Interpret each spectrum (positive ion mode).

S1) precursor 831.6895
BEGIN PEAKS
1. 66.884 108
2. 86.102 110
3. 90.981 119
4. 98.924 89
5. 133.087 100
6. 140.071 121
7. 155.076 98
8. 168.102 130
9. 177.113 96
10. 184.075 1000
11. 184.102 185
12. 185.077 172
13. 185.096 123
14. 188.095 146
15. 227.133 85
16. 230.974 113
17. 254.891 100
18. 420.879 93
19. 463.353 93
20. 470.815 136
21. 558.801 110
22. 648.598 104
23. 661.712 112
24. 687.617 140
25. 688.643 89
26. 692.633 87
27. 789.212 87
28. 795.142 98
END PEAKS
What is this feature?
By mass alone: 140.071 C7H10NO2+, 133.087 C6H13O3+. Observed at 13.3 min.

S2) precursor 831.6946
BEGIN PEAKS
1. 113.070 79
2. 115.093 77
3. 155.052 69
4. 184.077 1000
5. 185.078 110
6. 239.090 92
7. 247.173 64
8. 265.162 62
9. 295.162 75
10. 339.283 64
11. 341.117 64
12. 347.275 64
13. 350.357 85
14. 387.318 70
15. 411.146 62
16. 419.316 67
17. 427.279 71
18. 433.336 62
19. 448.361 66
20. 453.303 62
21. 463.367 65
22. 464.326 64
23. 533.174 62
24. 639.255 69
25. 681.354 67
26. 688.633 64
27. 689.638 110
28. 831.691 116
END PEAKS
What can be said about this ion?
Likely the lipid SM 42:1;O3 (C47H95N2O7P, [M+H]+). Confidence 0.75. Observed at 9.2 min.
Fragment ions: 184.077 C12H10NO+; 347.275 C26H35+; 463.367 C24H52N2O4P+; 831.691 precursor

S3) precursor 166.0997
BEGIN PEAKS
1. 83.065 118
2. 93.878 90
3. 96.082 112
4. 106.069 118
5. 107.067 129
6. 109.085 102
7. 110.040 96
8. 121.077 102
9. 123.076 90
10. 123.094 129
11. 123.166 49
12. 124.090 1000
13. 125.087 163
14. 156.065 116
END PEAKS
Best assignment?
Losses from the precursor: C2H2O to 124.090, HNCO to 123.094, CH3NO to 121.077. Observed at 12.1 min.

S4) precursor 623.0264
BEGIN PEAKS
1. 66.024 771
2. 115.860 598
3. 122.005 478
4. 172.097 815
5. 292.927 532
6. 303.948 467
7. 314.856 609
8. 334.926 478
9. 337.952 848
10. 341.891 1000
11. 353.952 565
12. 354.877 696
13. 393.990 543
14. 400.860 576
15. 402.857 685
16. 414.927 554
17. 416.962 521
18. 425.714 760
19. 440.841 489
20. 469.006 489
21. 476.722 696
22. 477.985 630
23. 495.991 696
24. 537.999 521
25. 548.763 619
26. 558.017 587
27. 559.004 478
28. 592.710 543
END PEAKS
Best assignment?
Reads as inorganic or metal-containing ion. Confidence 0.65. Observed at 14.0 min.

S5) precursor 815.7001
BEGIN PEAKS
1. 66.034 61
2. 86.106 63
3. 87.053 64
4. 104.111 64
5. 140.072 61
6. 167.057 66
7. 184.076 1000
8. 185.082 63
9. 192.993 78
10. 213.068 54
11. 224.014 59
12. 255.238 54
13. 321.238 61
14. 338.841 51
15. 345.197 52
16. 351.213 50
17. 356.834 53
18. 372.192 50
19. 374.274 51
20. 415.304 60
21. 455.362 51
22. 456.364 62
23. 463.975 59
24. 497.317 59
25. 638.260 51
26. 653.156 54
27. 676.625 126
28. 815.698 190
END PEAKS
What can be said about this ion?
Likely the lipid SM 42:1;O2 (C47H95N2O6P, [M+H]+). Confidence 0.81. Observed at 8.8 min.
Fragment ions: 66.034 C4H4N+; 167.057 C4H12N2O3P+; 184.076 C12H10NO+; 213.068 C10H14O3P+; 372.192 C18H31NO5P+; 815.698 precursor

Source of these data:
Organism or sample type: Mus musculus
MS platform: maXis
Study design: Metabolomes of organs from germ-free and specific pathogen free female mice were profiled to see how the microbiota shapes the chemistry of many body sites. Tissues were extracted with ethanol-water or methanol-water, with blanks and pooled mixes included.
Health: healthy
Method: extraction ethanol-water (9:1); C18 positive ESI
Sex: female
Extract: ethanol-water (9:1)
Genotype: germ free
Dataset: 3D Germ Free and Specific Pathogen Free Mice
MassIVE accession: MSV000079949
